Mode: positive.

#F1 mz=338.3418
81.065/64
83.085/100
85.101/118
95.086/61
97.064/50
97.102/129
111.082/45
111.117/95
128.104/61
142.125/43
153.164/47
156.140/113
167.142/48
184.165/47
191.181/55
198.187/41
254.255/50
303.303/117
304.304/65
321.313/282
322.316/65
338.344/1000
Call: Neutral losses: NH3 to 321.313, H2O + NH3 to 303.303. Low-mass fragments fit 153.164 C11H21+, 111.117 C8H15+, 95.086 C7H11+, 85.101 C6H13+, 83.085 C6H11+. Formula: undetermined. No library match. Retention 7.8 min.

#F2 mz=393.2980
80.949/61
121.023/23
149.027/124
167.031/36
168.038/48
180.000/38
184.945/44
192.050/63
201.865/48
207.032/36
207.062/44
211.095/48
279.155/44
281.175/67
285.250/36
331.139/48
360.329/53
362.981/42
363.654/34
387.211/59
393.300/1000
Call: Ion formula probably C22H42NaO4+. A better scan would help confirm this. Retention 7.6 min.

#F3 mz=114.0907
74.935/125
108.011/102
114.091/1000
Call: Composition C6H12NO+; not identified further. A better scan would help confirm this. Retention 8.2 min.

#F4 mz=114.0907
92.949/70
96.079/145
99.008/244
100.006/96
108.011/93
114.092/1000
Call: Ion formula probably C6H12NO+. Retention 8.2 min.

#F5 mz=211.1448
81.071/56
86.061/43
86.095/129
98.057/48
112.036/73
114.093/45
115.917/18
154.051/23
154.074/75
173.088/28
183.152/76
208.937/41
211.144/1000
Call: Composition C11H19N2O2+; not identified further. Retention 7.5 min.

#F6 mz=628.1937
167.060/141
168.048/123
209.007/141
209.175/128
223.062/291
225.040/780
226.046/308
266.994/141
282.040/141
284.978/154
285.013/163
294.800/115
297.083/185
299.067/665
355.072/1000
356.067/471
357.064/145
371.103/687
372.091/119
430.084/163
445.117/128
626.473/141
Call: Reads as siloxane background ion. A better scan would help confirm this. Retention 7.4 min.

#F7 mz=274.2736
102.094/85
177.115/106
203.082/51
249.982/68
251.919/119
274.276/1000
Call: Ion formula probably C16H36NO2+. Retention 8.4 min.

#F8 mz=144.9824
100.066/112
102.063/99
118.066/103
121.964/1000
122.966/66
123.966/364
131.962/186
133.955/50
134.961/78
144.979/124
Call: Reads as inorganic or metal-containing ion. Retention 8.3 min.

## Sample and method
Instrument: maXis
Method: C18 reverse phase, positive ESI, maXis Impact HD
Run type: blank
Data set: HMP cultures full set
Accession: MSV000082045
